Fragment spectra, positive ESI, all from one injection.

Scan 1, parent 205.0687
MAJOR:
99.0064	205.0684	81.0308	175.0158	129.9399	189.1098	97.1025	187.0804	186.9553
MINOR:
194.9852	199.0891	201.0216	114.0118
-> Likely formula C6H14O6 ([M+Na]+, ion C6H14NaO6+). Another ion of the same compound would help confirm this. It comes off at 0.8 min.
Assigned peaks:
81.0308 C3H6NaO+
205.0684 C6H14NaO6+ (precursor)

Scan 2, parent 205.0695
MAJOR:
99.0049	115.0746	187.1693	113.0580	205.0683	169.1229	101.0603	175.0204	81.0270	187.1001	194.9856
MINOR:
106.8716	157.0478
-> Small ions: 101.0603 C5H9O2+. It comes off at 0.9 min.

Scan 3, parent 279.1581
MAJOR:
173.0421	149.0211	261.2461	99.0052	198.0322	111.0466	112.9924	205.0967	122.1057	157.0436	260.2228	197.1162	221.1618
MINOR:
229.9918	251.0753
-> Ion formula probably C16H23O4+. A better scan would help confirm this. Much of the strong signal is not assigned to this ion. It comes off at 0.9 min.

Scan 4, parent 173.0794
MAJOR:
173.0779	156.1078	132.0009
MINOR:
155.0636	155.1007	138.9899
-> Ion formula probably C6H14NaO4+. A better scan would help confirm this. It comes off at 1.5 min.

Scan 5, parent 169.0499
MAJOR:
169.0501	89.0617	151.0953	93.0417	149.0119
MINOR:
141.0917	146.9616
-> Ion formula probably C8H9O4+. A better scan would help confirm this. It comes off at 1.5 min.

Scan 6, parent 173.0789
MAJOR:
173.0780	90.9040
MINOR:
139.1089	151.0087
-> Ion formula probably C6H14NaO4+. A better scan would help confirm this. It comes off at 1.6 min.

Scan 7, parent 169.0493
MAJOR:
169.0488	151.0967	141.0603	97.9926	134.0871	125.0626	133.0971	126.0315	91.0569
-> Ion formula probably C8H9O4+. A better scan would help confirm this. Much of the strong signal is not assigned to this ion. It comes off at 1.9 min.

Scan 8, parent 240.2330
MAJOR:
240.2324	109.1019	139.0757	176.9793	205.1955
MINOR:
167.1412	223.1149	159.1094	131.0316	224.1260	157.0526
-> Ion formula probably C15H30NO+. A better scan would help confirm this. It comes off at 2.1 min.

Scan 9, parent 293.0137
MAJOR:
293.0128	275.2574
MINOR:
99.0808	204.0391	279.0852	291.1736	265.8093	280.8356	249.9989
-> Ion formula C9H10N4NaO2S2+; adduct and structure open. Another ion of the same compound would help confirm this. It comes off at 2.5 min.

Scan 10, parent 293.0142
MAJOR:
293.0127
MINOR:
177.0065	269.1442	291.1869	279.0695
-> Ion formula C9H10N4NaO2S2+; adduct and structure open. Another ion of the same compound would help confirm this. It comes off at 2.5 min.

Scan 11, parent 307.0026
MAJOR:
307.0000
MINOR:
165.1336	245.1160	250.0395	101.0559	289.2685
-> Ion formula C10H9ClN4NaO2S+; adduct and structure open. Another ion of the same compound would help confirm this. It comes off at 2.7 min.

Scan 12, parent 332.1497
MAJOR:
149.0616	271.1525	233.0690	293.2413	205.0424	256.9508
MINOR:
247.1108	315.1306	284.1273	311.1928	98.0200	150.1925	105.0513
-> Ion formula probably C18H22NO5+. A better scan would help confirm this. Much of the strong signal is not assigned to this ion. It comes off at 2.9 min.

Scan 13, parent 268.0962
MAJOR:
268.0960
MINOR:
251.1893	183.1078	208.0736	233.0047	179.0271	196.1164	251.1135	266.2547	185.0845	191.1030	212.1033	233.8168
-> Ion formula probably C16H14NO3+. A better scan would help confirm this. It comes off at 4.6 min.

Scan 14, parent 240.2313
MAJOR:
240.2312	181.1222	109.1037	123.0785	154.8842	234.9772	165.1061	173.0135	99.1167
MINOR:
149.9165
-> Ion formula probably C15H30NO+. A better scan would help confirm this. Much of the strong signal is not assigned to this ion. It comes off at 4.9 min.

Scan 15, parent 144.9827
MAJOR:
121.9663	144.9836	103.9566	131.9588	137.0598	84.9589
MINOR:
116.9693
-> Ion formula probably C5H2N2NaS+. A better scan would help confirm this. Much of the strong signal is not assigned to this ion. It comes off at 5.8 min.

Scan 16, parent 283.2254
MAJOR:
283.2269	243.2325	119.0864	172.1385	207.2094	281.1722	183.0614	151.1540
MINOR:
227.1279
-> Ion formula probably C17H31O3+. A better scan would help confirm this. It comes off at 5.8 min.

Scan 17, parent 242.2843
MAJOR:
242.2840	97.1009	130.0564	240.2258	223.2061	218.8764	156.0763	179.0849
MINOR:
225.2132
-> Ion formula probably C16H36N+. It comes off at 6.3 min.

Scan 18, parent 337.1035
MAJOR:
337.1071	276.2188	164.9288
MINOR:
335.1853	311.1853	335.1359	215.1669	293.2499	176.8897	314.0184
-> Ion formula probably C18H18NaO5+. Another ion of the same compound would help confirm this. It comes off at 6.4 min.

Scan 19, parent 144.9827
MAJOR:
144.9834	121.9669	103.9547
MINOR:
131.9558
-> Ion formula probably C5H2N2NaS+. Much of the strong signal is not assigned to this ion. It comes off at 6.4 min.

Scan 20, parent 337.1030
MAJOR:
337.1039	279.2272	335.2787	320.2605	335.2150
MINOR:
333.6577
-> Ion formula probably C18H18NaO5+. Another ion of the same compound would help confirm this. It comes off at 6.4 min.

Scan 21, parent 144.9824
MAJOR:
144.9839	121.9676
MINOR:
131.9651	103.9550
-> Likely inorganic or metal-containing ion. It comes off at 6.5 min.

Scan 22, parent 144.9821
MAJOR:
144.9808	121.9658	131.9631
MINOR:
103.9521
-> Likely inorganic or metal-containing ion. It comes off at 6.6 min.

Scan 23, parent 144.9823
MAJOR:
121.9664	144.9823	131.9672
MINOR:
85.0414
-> Ion formula C5H2N2NaS+; adduct and structure open. Much of the strong signal is not assigned to this ion. It comes off at 6.6 min.

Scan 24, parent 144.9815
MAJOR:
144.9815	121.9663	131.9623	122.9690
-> Likely inorganic or metal-containing ion. It comes off at 6.7 min.

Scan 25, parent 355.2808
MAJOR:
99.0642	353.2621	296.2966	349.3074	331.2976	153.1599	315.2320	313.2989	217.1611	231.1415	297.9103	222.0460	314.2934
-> Ion formula probably C21H39O4+. A better scan would help confirm this. It comes off at 6.8 min.

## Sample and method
MS platform: maXis
Preparation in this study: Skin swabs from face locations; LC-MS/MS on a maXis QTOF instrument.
Run type: pooled QC
Study: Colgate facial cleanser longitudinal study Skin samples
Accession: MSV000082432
